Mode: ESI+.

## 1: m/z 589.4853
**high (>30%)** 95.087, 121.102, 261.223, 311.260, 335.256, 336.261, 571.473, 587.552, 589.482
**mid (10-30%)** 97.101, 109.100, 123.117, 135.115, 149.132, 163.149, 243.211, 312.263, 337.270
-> Ion formula probably C37H65O5+. A better scan would help confirm this. Retention time: 15.1 min.

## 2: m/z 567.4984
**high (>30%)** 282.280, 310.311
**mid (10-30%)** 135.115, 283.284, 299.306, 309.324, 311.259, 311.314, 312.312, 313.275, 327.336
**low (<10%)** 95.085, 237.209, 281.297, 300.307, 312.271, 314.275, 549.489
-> Ion formula C35H67O5+; adduct and structure open. Much of the strong signal is not assigned to this ion. Retention time: 15.3 min.

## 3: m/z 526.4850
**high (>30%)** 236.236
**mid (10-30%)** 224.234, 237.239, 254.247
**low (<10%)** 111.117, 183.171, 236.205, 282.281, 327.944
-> Ion formula probably C32H64NO4+. A better scan would help confirm this. Retention time: 15.2 min.
Peaks: 254.247 C16H32NO+ | 236.236 C16H30N+

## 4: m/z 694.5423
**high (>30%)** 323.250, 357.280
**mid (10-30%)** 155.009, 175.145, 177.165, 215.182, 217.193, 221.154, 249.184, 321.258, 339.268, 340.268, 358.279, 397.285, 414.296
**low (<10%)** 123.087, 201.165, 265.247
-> [M+H-H2O]+ of C44H73NO6; a weak lead is CCCCCC=CCC=CCCCCCCCC(=O)OC1CCC2(C)C(CCC3C2CC(O)C2(C)C(C(C)CCC(=O)NCC(=O)O)CCC32)C1 or something close to it. A better scan would help confirm this. Retention time: 15.1 min.
Structure candidates for C44H73NO6 [M+H-H2O]+, most likely first: CCCCCC=CCC=CCCCCCCCC(=O)OC1CCC2(C)C(CCC3C2CC(O)C2(C)C(C(C)CCC(=O)NCC(=O)O)CCC32)C1: 0.53 | other: 0.47
Peaks: 397.285 C22H39NO5+• | 357.280 C24H37O2+ | 339.268 C24H35O+ | 321.258 C24H33+ | 249.184 C16H25O2+ | 221.154 C14H21O2+ | 201.165 C15H21+ | 177.165 C13H21+

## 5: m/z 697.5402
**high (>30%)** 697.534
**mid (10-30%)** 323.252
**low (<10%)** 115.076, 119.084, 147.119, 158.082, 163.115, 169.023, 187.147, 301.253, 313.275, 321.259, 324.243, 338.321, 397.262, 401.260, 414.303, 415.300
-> Ion formula probably C42H74NaO6+. A better scan would help confirm this. Retention time: 15.1 min.

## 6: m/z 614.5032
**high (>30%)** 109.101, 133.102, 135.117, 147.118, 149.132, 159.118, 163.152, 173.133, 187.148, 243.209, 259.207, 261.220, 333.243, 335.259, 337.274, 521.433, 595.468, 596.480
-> Fragments with one fitting formula: 173.133 C13H17+, 149.132 C11H17+, 147.118 C11H15+, 135.117 C10H15+, 133.102 C10H13+, 109.101 C8H13+. No confident formula. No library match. Retention time: 14.7 min.

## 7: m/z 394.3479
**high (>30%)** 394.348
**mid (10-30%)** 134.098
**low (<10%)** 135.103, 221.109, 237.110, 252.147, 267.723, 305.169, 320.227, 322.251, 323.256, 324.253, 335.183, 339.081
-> Ion formula C28H44N+; adduct and structure open. A better scan would help confirm this. Retention time: 15.3 min.

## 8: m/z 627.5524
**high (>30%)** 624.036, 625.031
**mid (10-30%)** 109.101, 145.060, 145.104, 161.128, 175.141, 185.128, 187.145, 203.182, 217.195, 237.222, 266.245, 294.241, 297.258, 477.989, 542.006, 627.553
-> Fragments with one fitting formula: 109.101 C8H13+. No confident formula. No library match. Retention time: 15.3 min.

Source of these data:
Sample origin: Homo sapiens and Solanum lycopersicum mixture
Instrument: maXis
Study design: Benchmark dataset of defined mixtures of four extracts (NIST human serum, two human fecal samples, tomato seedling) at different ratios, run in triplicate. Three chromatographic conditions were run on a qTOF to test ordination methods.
Sample: material: mixture of human serum (NIST SRM 1950), human fecal extracts and tomato seedling extract; extract: 70/30 methanol/water, SPE Oasis HLB; serum percent: 0
Study: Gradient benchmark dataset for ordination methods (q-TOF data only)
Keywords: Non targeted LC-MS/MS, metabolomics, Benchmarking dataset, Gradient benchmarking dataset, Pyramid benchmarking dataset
